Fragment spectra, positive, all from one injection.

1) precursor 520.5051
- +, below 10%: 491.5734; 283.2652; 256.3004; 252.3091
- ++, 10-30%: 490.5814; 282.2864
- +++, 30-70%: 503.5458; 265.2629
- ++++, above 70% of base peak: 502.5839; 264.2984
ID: Ion formula C34H66NO2+; adduct and structure open. This scan alone may not settle the call. Much of the strong signal is not assigned to this ion. Elutes at 3173 s.

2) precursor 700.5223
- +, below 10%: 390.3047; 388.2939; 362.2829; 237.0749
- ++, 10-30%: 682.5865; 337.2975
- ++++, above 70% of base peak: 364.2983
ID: Ion formula C39H75NO7P+; adduct and structure open. Likely class: Glycerophospholipids. This scan alone may not settle the call. Elutes at 3177 s.

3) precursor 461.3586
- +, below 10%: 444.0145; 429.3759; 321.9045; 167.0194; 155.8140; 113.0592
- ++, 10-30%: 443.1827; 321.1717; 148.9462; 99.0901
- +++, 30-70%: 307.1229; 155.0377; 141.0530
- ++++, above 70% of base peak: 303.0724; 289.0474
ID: Ion formula C29H49O4+; adduct and structure open. This scan alone may not settle the call. Much of the strong signal is not assigned to this ion. Elutes at 3204 s.

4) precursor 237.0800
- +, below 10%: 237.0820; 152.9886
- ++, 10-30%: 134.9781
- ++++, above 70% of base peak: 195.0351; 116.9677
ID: Likely calcium adduct ion: CaC8H21O3S+. Elutes at 3205 s.

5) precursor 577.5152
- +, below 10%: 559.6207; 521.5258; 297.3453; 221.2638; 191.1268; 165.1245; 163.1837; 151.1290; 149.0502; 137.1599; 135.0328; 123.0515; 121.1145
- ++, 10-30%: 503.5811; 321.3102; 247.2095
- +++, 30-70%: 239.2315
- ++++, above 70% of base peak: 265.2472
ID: Ion formula C37H69O4+; adduct and structure open. This scan alone may not settle the call. Much of the strong signal is not assigned to this ion. Elutes at 3225 s.

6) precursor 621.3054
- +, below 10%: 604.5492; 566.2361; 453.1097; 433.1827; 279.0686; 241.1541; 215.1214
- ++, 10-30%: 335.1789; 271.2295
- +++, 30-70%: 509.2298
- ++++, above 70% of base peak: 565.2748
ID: Ion formula C33H51O7P2+; adduct and structure open. This scan alone may not settle the call. Much of the strong signal is not assigned to this ion. Elutes at 3237 s.

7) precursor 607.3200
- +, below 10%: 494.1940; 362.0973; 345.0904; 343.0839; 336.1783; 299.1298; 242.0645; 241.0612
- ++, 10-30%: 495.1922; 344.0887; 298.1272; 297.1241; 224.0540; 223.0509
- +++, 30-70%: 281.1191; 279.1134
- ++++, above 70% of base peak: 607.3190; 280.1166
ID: No annotation. Elutes at 3237 s.

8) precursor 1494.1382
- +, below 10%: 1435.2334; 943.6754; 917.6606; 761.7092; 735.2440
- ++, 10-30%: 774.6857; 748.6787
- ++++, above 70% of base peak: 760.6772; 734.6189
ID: Tentative composition C80H164N2NaO16P2+. Another ion of the same compound would help confirm this. Much of the strong signal is not assigned to this ion. Elutes at 3243 s.

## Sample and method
Source: Mus musculus
Acquired on: LTQ Orbitrap Velos
Study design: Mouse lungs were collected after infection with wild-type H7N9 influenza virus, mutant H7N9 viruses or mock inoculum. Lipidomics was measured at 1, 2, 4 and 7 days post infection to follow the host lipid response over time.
Material: lung
Method: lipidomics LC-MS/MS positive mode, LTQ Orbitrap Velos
Time: 7 days
Data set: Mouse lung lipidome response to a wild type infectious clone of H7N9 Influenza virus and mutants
Tags: omics, lipidomics, H7N9
MassIVE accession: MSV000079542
